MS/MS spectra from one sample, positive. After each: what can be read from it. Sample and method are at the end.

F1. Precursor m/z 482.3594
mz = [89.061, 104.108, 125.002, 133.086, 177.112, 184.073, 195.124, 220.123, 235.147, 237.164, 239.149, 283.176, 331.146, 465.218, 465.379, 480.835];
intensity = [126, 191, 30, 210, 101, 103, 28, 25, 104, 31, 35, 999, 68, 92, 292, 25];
By mass alone: 104.108 C5H14NO+, 89.061 C4H9O2+. Often a marker: 104.108 (choline); isomers are possible. No confident formula. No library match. Retention time: 1.9 min.

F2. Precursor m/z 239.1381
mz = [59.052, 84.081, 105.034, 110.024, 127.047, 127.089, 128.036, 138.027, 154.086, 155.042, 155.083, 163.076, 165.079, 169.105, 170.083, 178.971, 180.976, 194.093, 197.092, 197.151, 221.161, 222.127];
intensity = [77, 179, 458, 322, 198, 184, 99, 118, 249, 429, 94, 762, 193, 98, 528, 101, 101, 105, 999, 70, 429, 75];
Losses from the precursor: C3H6 to 197.092. By mass alone: 110.024 C5H4NO2+, 84.081 C5H10N+. Often a marker: 84.081 (lysine or pipecolate immonium); isomers are possible. Tentative formulas, best first: C12H19N2O3+ (59% of fragment height). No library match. Retention time: 1.9 min.

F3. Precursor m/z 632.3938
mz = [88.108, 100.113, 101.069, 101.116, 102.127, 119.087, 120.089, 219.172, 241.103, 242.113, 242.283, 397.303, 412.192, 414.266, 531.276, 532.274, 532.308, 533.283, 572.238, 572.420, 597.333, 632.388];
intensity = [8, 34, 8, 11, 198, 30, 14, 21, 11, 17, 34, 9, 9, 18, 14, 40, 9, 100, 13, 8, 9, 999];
By mass alone: 119.087 C9H11+, 102.127 C6H16N+, 100.113 C6H14N+. No confident formula. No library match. Retention time: 3.5 min.

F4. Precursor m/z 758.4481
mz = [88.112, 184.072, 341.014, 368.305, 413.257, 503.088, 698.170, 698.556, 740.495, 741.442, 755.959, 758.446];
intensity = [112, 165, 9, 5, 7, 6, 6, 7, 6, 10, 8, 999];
By mass alone: 88.112 C5H14N+. Tentative formulas, best first: C42H64NO11+ (73% of fragment height). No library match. Retention time: 3.6 min.

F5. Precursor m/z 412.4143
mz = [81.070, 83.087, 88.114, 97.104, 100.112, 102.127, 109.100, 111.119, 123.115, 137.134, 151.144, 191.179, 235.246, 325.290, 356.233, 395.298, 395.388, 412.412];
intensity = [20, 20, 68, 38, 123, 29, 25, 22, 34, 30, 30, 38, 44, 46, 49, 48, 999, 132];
Losses from the precursor: NH3 to 395.388. Best ion formula, uncertain: C26H54NO2+. This spectrum alone may not be enough to confirm it. (p = 0.69). Retention time: 3.7 min.
Possible structures for C26H53NO2 [M+H]+ (probability): N-(1-hydroxyhexan-2-yl)icosanamide, CCCCCCCCCCCCCCCCCCCC(=O)NC(CO)CCCC: 7% | 2-aminoethyl tetracosanoate, CCCCCCCCCCCCCCCCCCCCCCCC(=O)OCCN: 3% | CCCCCCCCCCCCCCCCCCCC(=O)NCCCCCCO (in silico): 3% | not listed: 87%

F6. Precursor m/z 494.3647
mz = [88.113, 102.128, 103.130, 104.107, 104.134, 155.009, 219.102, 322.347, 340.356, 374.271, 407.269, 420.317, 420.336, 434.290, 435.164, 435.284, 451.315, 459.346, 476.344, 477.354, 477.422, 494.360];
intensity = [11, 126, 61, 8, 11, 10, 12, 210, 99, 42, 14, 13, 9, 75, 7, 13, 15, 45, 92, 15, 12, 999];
Probably LPE O-20:1, C25H52NO6P, as [M+H]+. (p = 0.88). Retention time: 3.8 min.

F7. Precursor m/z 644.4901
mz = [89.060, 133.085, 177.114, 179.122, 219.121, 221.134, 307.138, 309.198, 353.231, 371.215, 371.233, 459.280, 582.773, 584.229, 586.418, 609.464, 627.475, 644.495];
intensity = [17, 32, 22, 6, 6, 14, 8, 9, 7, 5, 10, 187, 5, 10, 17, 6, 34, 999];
Assigned ions: 459.280 C20H43O11+, 133.085 C6H13O3+. Tentatively CCCCCCCCCCCCOCCOCCOCCOCCOCCOCCOCCOCCOCCOCCO or a related isomer (C32H66O11, [M+NH4]+). Likely class: Organooxygen compounds. (p = 0.50). Retention time: 4.3 min.
Possible structures for C32H66O11 [M+NH4]+ (probability): CCCCCCCCCCCCOCCOCCOCCOCCOCCOCCOCCOCCOCCOCCO: 18% | CCCCCCCCCCC(C)OCCOCCOCCOCCOCCOCCOCCOCCOCCOCCO (in silico): 3% | not listed: 79%

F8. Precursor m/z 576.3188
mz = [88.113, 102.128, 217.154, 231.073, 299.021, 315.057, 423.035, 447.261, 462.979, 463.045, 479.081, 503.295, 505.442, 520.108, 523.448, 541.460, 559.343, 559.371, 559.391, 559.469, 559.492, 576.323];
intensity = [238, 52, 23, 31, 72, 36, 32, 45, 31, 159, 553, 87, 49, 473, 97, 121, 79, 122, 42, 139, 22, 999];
By mass alone: 102.128 C6H16N+, 88.113 C5H14N+. No confident formula. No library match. Retention time: 4.6 min.

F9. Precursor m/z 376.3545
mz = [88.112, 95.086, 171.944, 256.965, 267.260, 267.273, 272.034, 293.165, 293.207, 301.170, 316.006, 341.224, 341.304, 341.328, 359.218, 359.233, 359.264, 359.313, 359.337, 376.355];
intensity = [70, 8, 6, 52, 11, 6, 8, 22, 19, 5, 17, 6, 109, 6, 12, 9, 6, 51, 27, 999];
By mass alone: 95.086 C7H11+, 88.112 C5H14N+. No confident formula. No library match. Retention time: 5.0 min.

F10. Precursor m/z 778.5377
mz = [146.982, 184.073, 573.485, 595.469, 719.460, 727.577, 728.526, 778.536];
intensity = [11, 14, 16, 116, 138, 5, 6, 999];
Best ion formula, uncertain: C42H78NNaO8P+. (p = 0.51). Retention time: 6.0 min.

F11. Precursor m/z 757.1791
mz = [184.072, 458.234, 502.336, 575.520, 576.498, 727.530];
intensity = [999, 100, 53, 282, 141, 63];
Tentative formulas, best first: C32H37O21+ (49% of fragment height). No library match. Retention time: 6.3 min.

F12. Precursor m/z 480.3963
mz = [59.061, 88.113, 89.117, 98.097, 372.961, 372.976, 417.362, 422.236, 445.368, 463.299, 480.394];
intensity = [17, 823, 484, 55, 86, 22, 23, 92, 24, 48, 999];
By mass alone: 98.097 C6H12N+, 88.113 C5H14N+. No confident formula. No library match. Retention time: 7.7 min.

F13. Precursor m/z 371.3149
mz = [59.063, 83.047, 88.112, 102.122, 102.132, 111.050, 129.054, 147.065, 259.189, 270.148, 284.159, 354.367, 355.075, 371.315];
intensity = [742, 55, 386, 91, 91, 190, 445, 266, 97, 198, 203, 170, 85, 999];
Best ion formula, uncertain: C22H43O4+. This spectrum alone may not be enough to confirm it. Retention time: 8.0 min.

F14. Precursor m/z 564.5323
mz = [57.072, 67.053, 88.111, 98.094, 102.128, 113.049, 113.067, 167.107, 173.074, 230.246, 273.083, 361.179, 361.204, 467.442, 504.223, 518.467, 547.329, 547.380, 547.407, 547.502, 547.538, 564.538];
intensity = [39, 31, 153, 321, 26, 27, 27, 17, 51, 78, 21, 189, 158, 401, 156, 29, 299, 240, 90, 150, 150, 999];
By mass alone: 102.128 C6H16N+, 88.111 C5H14N+. No confident formula. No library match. Retention time: 8.9 min.

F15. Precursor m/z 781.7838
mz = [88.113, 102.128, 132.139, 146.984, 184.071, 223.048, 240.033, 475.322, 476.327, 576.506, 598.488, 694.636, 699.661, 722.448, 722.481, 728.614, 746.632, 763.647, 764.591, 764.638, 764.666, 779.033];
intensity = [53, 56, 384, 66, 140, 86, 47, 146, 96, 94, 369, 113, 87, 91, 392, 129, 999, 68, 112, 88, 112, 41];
By mass alone: 132.139 C7H18NO+, 102.128 C6H16N+, 88.113 C5H14N+. No confident formula. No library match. Retention time: 8.9 min.

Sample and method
Species: Rattus norvegicus
Treatment: untrained control
Material: plasma
Method: RP LC-QTOF
Time: 14 week of age
Strain: high capacity runner (HCR)
Sex: Male
Study: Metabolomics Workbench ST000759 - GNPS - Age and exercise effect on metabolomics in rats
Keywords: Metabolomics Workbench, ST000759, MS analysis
